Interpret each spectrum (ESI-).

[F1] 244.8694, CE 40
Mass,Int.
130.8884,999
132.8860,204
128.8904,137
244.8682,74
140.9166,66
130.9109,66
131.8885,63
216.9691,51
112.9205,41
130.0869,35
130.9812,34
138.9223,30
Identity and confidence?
Likely inorganic or metal-containing ion. tR 3.9 min.

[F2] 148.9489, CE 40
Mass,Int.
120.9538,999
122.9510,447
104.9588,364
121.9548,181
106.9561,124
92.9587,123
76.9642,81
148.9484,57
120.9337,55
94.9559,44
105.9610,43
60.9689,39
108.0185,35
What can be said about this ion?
Likely inorganic or metal-containing ion. tR 3.9 min.

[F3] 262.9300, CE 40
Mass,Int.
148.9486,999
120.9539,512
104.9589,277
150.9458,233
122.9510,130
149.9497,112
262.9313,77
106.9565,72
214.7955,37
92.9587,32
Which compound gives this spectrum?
Likely inorganic or metal-containing ion. tR 3.9 min.

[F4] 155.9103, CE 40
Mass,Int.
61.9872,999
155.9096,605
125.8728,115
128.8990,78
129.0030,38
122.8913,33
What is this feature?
Likely inorganic or metal-containing ion. tR 3.9 min.

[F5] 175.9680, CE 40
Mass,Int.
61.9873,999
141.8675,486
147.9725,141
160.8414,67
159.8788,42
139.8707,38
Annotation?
Likely inorganic or metal-containing ion. tR 3.9 min.

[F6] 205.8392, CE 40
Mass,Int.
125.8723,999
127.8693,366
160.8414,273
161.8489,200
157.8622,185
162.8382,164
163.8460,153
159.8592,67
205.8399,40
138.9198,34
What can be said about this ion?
Likely inorganic or metal-containing ion. tR 3.9 min.

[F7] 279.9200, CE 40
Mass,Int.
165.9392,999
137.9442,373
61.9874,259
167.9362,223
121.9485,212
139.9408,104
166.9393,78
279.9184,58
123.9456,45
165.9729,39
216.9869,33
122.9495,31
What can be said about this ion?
Likely inorganic or metal-containing ion. tR 3.9 min.

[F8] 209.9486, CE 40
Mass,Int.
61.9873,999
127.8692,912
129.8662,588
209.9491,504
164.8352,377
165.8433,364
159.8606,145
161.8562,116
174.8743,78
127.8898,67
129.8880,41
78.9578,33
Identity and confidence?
Likely inorganic or metal-containing ion. The spectrum may be mixed. tR 3.9 min.

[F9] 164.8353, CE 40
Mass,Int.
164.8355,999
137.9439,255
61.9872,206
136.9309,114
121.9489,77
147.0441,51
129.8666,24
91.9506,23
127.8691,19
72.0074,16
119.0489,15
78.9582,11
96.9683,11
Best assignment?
Likely inorganic or metal-containing ion. tR 3.9 min.

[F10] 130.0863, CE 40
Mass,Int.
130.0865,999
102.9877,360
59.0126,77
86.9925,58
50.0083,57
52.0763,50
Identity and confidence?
Ion formula probably C6H12NO2-. tR 3.9 min.

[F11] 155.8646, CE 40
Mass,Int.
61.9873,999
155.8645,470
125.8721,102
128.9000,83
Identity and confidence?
Likely inorganic or metal-containing ion. The spectrum may be mixed. tR 3.9 min.

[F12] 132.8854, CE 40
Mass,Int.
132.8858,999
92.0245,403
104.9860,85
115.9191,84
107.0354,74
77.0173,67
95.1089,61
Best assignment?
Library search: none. Formula: undetermined. tR 3.9 min.

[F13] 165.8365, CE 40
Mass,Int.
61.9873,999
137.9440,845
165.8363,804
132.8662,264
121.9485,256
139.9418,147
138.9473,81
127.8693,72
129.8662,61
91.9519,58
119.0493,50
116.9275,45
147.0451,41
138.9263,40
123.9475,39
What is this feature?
Likely inorganic or metal-containing ion. The spectrum may be mixed. tR 3.9 min.

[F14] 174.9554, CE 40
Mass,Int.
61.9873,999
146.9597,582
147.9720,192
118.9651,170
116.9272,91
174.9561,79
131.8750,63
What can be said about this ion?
Likely inorganic or metal-containing ion. tR 3.9 min.

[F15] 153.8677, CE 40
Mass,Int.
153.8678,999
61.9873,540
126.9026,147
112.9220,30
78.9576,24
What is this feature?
Likely inorganic or metal-containing ion. tR 3.9 min.

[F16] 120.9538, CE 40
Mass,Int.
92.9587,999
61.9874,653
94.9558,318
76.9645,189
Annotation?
Likely inorganic or metal-containing ion. tR 3.9 min.

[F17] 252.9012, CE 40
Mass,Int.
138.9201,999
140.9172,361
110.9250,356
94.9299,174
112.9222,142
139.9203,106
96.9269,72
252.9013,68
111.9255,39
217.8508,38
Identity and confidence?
Likely inorganic or metal-containing ion. tR 3.9 min.

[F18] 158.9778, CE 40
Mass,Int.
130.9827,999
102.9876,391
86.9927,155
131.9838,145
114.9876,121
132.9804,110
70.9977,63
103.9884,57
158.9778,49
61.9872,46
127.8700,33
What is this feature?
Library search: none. Formula: undetermined. Neutral losses: CO to 130.9827, CO2 to 114.9876. tR 3.9 min.

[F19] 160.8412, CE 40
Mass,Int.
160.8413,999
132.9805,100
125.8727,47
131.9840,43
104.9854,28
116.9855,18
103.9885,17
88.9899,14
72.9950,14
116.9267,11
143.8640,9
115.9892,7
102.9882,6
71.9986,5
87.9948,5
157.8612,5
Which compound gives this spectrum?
Likely inorganic or metal-containing ion. tR 3.9 min.

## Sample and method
Source: Homo sapiens
MS platform: Thermo Q Exactive HF-X Orbitrap
Method: negative ion mode
Material: gastric cancer cells
Genotype: ESRP1 knockdown (shRNA)
Strain: SNU-668 Erastin-resistant
Sample metadata: chromatography: Reversed phase; ACQUITY UPLC HSS T3 (100 x 2.1 mm, 1.8 µm)
Dataset: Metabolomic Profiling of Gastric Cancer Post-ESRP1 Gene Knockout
